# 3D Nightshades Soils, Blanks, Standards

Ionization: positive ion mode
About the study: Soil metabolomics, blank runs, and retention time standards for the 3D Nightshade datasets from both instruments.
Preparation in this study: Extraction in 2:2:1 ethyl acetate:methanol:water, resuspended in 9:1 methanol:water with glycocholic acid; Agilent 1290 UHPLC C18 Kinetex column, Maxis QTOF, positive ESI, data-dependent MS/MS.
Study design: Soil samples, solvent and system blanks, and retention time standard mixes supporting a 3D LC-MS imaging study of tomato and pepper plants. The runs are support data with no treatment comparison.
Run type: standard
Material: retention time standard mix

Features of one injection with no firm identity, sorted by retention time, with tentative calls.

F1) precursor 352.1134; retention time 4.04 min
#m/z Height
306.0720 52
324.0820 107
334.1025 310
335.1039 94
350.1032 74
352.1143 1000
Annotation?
Likely formula C18H19NO5 ([M+Na]+, ion C18H19NNaO5+).
Peak assignments: 352.1143 C18H19NNaO5+ precursor | 334.1025 C18H17NNaO4+ (H2O lost) | 324.0820 C16H15NNaO5+ (C2H4 lost) | 306.0720 C16H13NNaO4+ (C2H6O lost)

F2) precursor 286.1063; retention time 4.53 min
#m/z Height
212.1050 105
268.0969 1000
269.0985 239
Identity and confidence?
[M+H]+ of C16H15NO4, probably Coumarin 343, O=C(O)c1cc2cc3c4c(c2oc1=O)CCCN4CCC3. Class: Coumarins and derivatives.
Possible structures for C16H15NO4 [M+H]+ (probability): Coumarin 343, O=C(O)c1cc2cc3c4c(c2oc1=O)CCCN4CCC3: 0.82 | something else: 0.18
Peak assignments: 268.0969 C16H14NO3+ (H2O lost) | 212.1050 C14H14NO+ (C2H2O3 lost)

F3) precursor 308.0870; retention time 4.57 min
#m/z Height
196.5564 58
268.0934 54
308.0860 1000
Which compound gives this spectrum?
Ion formula C16H15NNaO4+; adduct and structure open. Another ion of the same compound would help confirm this.

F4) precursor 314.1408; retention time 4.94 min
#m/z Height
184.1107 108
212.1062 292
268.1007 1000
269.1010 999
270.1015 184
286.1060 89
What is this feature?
Reads as calcium adduct ion (CaC17H24NO2+).

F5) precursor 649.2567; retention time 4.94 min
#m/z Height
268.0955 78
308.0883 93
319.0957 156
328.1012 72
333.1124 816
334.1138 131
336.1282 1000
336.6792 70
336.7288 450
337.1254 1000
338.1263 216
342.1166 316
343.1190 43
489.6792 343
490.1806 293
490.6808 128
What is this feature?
Best ion formula, uncertain: C36H38N2NaO8+. A better scan would help confirm this.
Possible structures for C18H19NO4 [2M+Na]+ (probability): Coumarin 314, CCOC(=O)c1cc2cc3c4c(c2oc1=O)CCCN4CCC3: 0.30 | something else: 0.70

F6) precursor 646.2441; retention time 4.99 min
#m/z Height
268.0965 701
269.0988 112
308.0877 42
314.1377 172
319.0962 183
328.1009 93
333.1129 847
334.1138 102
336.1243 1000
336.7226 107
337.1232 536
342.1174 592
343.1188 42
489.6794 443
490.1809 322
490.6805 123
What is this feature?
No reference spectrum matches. Formula candidates: C39H36NO8+, score 0.14.

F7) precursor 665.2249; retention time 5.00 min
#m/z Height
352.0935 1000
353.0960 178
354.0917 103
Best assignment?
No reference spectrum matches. Formula candidates: C28H41O18+, score 0.15; C35H37O13+, score 0.09.

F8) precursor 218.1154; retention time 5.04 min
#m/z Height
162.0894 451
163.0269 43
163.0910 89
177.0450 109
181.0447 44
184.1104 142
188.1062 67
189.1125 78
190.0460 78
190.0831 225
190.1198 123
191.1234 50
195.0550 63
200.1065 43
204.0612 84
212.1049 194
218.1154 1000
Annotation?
Ion formula C13H16NO2+; adduct and structure open. A better scan would help confirm this.

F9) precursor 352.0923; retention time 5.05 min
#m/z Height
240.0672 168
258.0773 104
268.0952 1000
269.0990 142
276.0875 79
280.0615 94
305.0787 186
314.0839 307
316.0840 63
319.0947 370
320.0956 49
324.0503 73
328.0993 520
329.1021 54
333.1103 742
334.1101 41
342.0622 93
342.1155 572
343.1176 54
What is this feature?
[M+K]+ of C18H19NO4, probably Coumarin 314, CCOC(=O)c1cc2cc3c4c(c2oc1=O)CCCN4CCC3. Some main peaks are unassigned, so the spectrum may be mixed.

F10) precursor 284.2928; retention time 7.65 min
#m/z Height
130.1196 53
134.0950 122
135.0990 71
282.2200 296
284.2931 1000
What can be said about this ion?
Best ion formula, uncertain: C18H38NO+.

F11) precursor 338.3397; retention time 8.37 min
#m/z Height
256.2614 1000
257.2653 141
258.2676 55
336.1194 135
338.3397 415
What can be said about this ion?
[M+H]+ of C22H43NO; probably N-cyclohexylhexadecanamide, CCCCCCCCCCCCCCCC(=O)NC1CCCCC1 or a near isomer.
Possible structures for C22H43NO [M+H]+ (probability): N-cyclohexylhexadecanamide, CCCCCCCCCCCCCCCC(=O)NC1CCCCC1: 0.73 | something else: 0.27
Peak assignments: 338.3397 C22H44NO+ precursor | 256.2614 C16H34NO+ (C6H10 lost)

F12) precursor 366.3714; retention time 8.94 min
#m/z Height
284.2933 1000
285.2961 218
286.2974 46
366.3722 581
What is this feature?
[M+H]+ of C24H47NO; probably N-cyclohexyloctadecanamide, CCCCCCCCCCCCCCCCCC(=O)NC1CCCCC1 or a near isomer.
Possible structures for C24H47NO [M+H]+ (probability): N-cyclohexyloctadecanamide, CCCCCCCCCCCCCCCCCC(=O)NC1CCCCC1: 0.78 | something else: 0.22
Peak assignments: 366.3722 C24H48NO+ precursor | 284.2933 C18H38NO+ (C6H10 lost)

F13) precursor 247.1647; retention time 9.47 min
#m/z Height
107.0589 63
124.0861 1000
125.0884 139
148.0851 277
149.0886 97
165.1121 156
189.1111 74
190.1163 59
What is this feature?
Best ion formula, uncertain: C12H19N6+.
Peak assignments: 189.1111 C10H13N4+ (C2H6N2 lost) | 165.1121 C8H13N4+ (C4H6N2 lost) | 148.0851 C8H10N3+ (C4H9N3 lost) | 124.0861 C6H10N3+ (C6H9N3 lost) | 107.0589 C6H7N2+ (C6H12N4 lost)

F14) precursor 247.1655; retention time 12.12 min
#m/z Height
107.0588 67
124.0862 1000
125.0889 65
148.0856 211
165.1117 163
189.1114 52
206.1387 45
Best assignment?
Best ion formula, uncertain: C12H19N6+.
Peak assignments: 206.1387 C10H16N5+ (C2H3N lost) | 189.1114 C10H13N4+ (C2H6N2 lost) | 165.1117 C8H13N4+ (C4H6N2 lost) | 148.0856 C8H10N3+ (C4H9N3 lost) | 124.0862 C6H10N3+ (C6H9N3 lost) | 107.0588 C6H7N2+ (C6H12N4 lost)

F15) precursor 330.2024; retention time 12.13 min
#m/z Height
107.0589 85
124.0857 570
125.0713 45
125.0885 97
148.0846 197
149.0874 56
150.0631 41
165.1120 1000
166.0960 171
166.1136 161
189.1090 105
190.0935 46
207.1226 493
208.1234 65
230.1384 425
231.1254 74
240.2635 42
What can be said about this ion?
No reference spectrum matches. Formula candidates: C15H28N3O5+, score 0.11.

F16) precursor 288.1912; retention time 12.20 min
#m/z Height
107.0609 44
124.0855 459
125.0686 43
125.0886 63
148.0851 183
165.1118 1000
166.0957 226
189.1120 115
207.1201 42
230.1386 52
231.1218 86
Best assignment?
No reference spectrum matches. Formula candidates: C13H26N3O4+, score 0.80. Top candidate: [M+H]+ of C13H25N3O4. Under C13H26N3O4+: fragment formulas: 230.1386 C11H20NO4+, 189.1120 C9H17O4+, 165.1118 C7H17O4+, 148.0851 C8H10N3+, 124.0855 C6H10N3+, 107.0609 C6H7N2+.

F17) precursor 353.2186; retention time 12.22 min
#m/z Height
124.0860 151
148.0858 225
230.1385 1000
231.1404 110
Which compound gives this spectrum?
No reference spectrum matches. Formula candidates: C17H29N4O4+, score 0.29.
